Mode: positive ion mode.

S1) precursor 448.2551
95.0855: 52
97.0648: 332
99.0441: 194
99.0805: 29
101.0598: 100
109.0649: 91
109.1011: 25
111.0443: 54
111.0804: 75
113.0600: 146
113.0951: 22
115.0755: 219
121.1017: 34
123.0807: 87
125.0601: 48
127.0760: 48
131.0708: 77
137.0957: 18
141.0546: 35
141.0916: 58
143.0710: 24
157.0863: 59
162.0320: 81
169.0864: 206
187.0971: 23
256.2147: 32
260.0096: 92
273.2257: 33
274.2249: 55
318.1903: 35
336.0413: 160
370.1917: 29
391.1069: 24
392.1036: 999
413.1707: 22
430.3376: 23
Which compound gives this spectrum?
Small ions: 157.0863 C8H13O3+, 141.0916 C8H13O2+, 131.0708 C6H11O3+, 123.0807 C8H11O+, 113.0600 C6H9O2+, 111.0443 C6H7O2+, 95.0855 C7H11+. No formula scored well. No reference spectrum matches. Eluted at 4.1 min.

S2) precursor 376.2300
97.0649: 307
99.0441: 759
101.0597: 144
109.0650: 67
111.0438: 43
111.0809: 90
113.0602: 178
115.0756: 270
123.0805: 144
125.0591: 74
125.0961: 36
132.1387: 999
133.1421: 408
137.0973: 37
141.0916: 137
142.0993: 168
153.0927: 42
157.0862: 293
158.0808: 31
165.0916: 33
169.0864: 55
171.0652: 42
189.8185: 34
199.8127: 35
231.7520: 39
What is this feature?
Small ions: 157.0862 C8H13O3+, 141.0916 C8H13O2+, 132.1387 C7H18NO+, 115.0756 C6H11O2+, 113.0602 C6H9O2+, 111.0809 C7H11O+, 109.0650 C7H9O+. No formula scored well. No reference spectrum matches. Eluted at 4.1 min.

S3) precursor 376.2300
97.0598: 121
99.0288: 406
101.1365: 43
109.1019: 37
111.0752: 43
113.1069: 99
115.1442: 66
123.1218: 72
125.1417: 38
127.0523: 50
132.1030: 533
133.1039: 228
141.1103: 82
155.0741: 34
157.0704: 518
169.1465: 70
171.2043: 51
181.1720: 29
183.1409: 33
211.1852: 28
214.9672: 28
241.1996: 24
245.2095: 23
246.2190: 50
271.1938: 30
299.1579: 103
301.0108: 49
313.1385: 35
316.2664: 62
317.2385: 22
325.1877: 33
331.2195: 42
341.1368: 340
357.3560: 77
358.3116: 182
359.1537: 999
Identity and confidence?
Small ions: 132.1030 C6H14NO2+, 113.1069 C6H13N2+. No formula scored well. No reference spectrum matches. Eluted at 4.1 min.

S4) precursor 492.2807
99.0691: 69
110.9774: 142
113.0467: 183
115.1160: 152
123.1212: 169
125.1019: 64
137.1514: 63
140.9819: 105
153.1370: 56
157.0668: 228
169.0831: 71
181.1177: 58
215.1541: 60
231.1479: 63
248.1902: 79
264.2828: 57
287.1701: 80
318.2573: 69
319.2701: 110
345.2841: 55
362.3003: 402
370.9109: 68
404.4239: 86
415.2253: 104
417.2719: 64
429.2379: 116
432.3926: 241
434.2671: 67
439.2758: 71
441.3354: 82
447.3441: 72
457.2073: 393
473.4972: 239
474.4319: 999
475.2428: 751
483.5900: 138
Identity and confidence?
The ion is C23H42NO10+. This scan alone may not settle the call. Eluted at 4.1 min.

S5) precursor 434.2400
95.0496: 93 C6H7O+
95.0857: 140 C7H11+
97.0648: 847 C6H9O+
99.0441: 999 C5H7O2+
101.0597: 426 C5H9O2+
109.0650: 220 C7H9O+
111.0453: 97
111.0806: 324 C7H11O+
113.0599: 795 C6H9O2+
115.0755: 590 C6H11O2+
123.0805: 476 C8H11O+
125.0601: 226 C7H9O2+
125.0962: 129 C8H13O+
127.0756: 294 C7H11O2+
131.0712: 123 C6H11O3+
137.0962: 131 C9H13O+
139.0757: 151 C8H11O2+
141.0551: 198 C7H9O3+
141.0913: 243 C8H13O2+
146.9165: 86
157.0862: 291 C8H13O3+
169.0865: 252 C9H13O3+
171.1025: 179 C9H15O3+
173.0806: 87 C8H13O4+
201.8423: 84
201.9044: 79
305.2381: 103
327.2540: 80 C19H35O4+
391.0149: 92
415.3246: 121
416.3241: 131
Best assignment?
Ion formula probably C20H36NO9+. Eluted at 4.1 min.

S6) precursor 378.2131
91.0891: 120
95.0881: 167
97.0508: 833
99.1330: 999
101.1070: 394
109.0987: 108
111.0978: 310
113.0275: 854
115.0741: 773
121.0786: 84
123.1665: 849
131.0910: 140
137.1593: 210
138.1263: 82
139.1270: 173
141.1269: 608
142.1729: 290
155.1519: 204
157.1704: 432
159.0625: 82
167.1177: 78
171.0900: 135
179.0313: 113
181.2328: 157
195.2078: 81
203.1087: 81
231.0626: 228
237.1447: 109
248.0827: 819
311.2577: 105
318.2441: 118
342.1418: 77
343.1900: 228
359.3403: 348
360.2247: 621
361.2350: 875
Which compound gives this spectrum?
Small ions: 157.1704 C9H21N2+, 101.1070 C5H13N2+, 97.0508 C3H5N4+. No formula scored well. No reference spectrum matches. Eluted at 4.2 min.

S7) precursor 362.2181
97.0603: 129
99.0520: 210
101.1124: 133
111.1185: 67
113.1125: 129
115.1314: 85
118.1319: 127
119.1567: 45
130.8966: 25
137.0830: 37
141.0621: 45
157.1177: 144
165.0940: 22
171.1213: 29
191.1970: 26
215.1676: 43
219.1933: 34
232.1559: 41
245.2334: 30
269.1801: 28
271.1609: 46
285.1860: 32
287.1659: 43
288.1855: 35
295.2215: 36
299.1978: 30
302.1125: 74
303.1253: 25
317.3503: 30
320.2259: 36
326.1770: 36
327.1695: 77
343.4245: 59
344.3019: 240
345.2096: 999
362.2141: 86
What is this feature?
The ion is C17H32NO7+. This scan alone may not settle the call. Much of the strong signal is not assigned to this ion. Eluted at 4.2 min.

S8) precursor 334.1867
97.0646: 999 C6H9O+
99.0439: 606 C5H7O2+
101.0597: 633 C5H9O2+
109.0644: 273 C7H9O+
111.0807: 216 C7H11O+
113.0598: 443 C6H9O2+
115.0754: 703 C6H11O2+
123.0807: 281 C8H11O+
123.0945: 117
125.0589: 199
126.8496: 130
131.0703: 387 C6H11O3+
141.0911: 194 C8H13O2+
157.0874: 147
169.0867: 528 C9H13O3+
171.1035: 186
174.7968: 118
187.2361: 166
215.1274: 267 C11H19O4+
219.2361: 161
What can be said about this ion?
Likely formula C15H24O7 ([M+NH4]+, ion C15H28NO7+). This scan alone may not settle the call. Eluted at 4.2 min.

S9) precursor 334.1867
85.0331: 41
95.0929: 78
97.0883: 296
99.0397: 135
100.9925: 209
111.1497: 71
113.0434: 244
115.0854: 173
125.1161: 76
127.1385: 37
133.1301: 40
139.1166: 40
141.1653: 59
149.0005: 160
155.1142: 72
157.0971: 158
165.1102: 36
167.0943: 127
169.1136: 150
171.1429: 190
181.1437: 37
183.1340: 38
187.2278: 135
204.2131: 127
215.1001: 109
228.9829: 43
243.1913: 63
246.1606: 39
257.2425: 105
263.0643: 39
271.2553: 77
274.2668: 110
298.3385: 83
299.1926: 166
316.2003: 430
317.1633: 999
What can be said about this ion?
The ion is C15H28NO7+. This scan alone may not settle the call. Eluted at 4.2 min.

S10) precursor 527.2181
101.0598: 45 C5H9O2+
123.0423: 10
127.0159: 605 C2H8O4P+
179.0473: 107 C6H12O4P+
189.0317: 198 C7H10O4P+
197.0580: 176 C6H14O5P+
227.0687: 999 C7H16O6P+
241.0632: 233 C11H14O4P+
245.0945: 504 C11H18O4P+
297.1259: 15
301.1571: 29
313.1576: 12
315.1367: 11
345.1464: 24
371.1996: 12
401.2099: 897 C20H34O6P+
527.2151: 35 precursor
Annotation?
Likely formula C22H40O10P2 ([M+H]+, ion C22H41O10P2+). Eluted at 4.2 min.
Possible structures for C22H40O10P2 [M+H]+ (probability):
  0.14 COP(=O)(OC)OCC(CO)(CO)COP(=O)(OC)Oc1ccc(C(C)(C)C)cc1C(C)(C)C (in silico)
  0.86 other

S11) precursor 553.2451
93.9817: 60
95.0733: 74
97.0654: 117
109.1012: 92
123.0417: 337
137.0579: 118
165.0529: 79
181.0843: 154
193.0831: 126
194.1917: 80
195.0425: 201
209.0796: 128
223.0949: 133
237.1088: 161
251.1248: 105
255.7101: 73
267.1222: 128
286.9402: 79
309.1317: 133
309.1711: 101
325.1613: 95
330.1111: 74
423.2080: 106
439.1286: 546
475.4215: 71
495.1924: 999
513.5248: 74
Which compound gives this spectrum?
Small ions: 109.1012 C8H13+, 97.0654 C6H9O+. No formula scored well. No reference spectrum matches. Eluted at 4.3 min.

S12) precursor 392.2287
97.0649: 758 C6H9O+
99.0442: 999 C5H7O2+
101.0596: 431 C5H9O2+
107.0837: 116
109.0655: 237 C7H9O+
109.1010: 136 C8H13+
111.0451: 183 C6H7O2+
111.0806: 320 C7H11O+
112.0112: 106
113.0597: 592 C6H9O2+
115.0754: 624 C6H11O2+
123.0809: 407 C8H11O+
125.0605: 207 C7H9O2+
125.0969: 156 C8H13O+
127.0754: 194 C7H11O2+
131.0708: 224 C6H11O3+
137.0605: 133 C8H9O2+
141.0917: 275 C8H13O2+
153.0898: 128
157.0867: 257 C8H13O3+
162.0320: 173 C9H6O3+•
167.9629: 100
169.0870: 204 C9H13O3+
193.9773: 114
201.9210: 116
206.0220: 122
261.9314: 104
303.2255: 125
373.1411: 161
374.2662: 160
378.4310: 118
Best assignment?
Ion formula probably C18H34NO8+. Eluted at 4.3 min.

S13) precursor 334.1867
95.0850: 167 C7H11+
97.0648: 999 C6H9O+
99.0441: 624 C5H7O2+
101.0599: 511 C5H9O2+
104.0029: 128
109.0648: 199 C7H9O+
111.0046: 112
111.0813: 184 C7H11O+
113.0601: 529 C6H9O2+
115.0754: 489 C6H11O2+
123.0811: 322 C8H11O+
131.0706: 505 C6H11O3+
134.8448: 135
144.9470: 141
169.0861: 563 C9H13O3+
210.0856: 156
215.1291: 324 C11H19O4+
271.8020: 110
271.8173: 108
278.7002: 114
316.1883: 168
What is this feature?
Likely formula C15H24O7 ([M+NH4]+, ion C15H28NO7+). This scan alone may not settle the call. Eluted at 4.3 min.

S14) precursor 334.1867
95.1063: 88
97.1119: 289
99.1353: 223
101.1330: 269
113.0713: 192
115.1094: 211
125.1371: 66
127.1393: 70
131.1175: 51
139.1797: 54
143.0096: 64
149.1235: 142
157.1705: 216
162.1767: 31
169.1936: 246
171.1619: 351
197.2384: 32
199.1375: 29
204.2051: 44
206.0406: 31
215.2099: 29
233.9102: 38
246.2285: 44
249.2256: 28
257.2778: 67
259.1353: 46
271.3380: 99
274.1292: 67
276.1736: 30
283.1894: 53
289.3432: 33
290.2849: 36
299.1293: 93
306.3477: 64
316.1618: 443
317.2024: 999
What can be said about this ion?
The ion is C15H28NO7+. This scan alone may not settle the call. Much of the strong signal is not assigned to this ion. Eluted at 4.3 min.

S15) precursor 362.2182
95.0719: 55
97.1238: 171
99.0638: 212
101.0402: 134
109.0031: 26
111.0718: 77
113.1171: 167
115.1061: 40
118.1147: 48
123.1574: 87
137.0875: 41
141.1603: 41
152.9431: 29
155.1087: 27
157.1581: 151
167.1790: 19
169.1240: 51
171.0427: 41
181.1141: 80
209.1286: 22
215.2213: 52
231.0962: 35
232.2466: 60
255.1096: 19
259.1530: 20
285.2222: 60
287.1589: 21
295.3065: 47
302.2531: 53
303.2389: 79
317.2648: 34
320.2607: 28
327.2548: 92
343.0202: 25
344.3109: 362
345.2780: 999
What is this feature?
The ion is C17H32NO7+. This scan alone may not settle the call. Much of the strong signal is not assigned to this ion. Eluted at 4.4 min.

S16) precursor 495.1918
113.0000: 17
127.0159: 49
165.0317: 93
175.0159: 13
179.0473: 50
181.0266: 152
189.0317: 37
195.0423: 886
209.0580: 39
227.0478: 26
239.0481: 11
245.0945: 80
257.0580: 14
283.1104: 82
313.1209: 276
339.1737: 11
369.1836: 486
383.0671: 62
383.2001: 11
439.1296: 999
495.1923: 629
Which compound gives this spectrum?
Neutral losses: C4H8 to 439.1296. Ranked ion formulas (unconfirmed): C21H37O9P2+ (100% of fragment height). The first would be C21H36O9P2 as [M+H]+. Under C21H37O9P2+: assigned ions: 439.1296 C17H29O9P2+, 383.0671 C13H21O9P2+, 369.1836 C19H30O5P+, 313.1209 C15H22O5P+, 283.1104 C14H20O4P+, 245.0945 C11H18O4P+, 195.0423 C6H12O5P+, 181.0266 C5H10O5P+, 179.0473 C6H12O4P+, 165.0317 C5H10O4P+, 127.0159 C2H8O4P+. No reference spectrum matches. Eluted at 4.4 min.

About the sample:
Source: Homo sapiens
Instrument: LTQ Velos ETD
Sample metadata: method: LC-MS/MS lipidomics, positive mode; material: blood plasma
Project: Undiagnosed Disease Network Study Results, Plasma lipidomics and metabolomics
